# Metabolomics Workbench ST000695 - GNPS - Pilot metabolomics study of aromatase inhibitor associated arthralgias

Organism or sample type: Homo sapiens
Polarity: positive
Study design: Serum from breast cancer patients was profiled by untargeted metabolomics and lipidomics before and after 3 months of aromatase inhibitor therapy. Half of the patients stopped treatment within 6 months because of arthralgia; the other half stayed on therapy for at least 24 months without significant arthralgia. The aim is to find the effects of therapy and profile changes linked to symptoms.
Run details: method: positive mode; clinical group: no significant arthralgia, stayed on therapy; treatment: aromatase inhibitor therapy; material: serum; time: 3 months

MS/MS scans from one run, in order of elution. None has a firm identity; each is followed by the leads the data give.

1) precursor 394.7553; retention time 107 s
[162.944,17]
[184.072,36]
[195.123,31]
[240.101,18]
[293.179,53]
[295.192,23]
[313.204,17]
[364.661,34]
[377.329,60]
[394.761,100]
No confident match or formula.

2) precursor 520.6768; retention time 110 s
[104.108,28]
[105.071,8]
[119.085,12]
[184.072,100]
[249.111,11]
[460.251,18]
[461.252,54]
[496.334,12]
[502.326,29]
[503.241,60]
Low-mass fragments fit 119.085 C9H11+, 105.071 C8H9+, 104.108 C5H14NO+. Often a marker: 104.108 (choline); isomers are possible.

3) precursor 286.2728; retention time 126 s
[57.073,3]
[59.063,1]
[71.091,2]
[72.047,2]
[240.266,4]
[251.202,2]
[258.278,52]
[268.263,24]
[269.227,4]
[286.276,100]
Precursor loses H2O to 268.263, CO to 258.278. Ranked ion formulas (unconfirmed): C17H36NO2+ 0.93. If right, neutral C17H35NO2, [M+H]+. Under C17H36NO2+: fragment formulas: 268.263 C17H34NO+, 258.278 C16H36NO+.

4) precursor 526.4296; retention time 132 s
[89.061,5]
[133.087,9]
[177.112,5]
[223.053,5]
[327.201,42] C14H31O8+
[397.063,4]
[453.121,12]
[509.183,35]
[509.404,11] C27H57O8+
[526.430,100] C27H60NO8+ precursor
Ion C27H60NO8+, likely [M+NH4]+ of C27H56O8; structure open. A better scan would help confirm this. (p = 0.87).
Structure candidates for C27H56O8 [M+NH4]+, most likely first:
- CCCCCCCCCCCCCOCCOCCOCCOCCOCCOCCOCCO 0.10
- CC(C)CCCCCCCCCCOCCOCCOCCOCCOCCOCCOCCO 0.05
- CCCCCCCCCCCC(C)OCCOCCOCCOCCOCCOCCOCCO (in silico) 0.05
- something else 0.80

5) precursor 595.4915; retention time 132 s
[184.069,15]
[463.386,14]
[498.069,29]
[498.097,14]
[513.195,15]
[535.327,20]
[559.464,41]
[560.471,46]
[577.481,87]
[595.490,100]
Ion formula probably C36H67O6+.

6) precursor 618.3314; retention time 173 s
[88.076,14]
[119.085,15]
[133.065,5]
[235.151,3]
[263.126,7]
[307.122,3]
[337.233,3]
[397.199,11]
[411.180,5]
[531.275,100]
Low-mass fragments fit 119.085 C9H11+, 88.076 C4H10NO+.

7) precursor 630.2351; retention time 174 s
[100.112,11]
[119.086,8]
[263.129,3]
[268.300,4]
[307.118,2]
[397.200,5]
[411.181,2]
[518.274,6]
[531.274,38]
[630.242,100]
Low-mass fragments fit 119.086 C9H11+, 100.112 C6H14N+.

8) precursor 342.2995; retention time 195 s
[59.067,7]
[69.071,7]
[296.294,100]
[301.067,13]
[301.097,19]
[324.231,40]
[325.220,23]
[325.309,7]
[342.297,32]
Precursor loses CH2O2 to 296.294. Low-mass fragments fit 69.071 C5H9+.
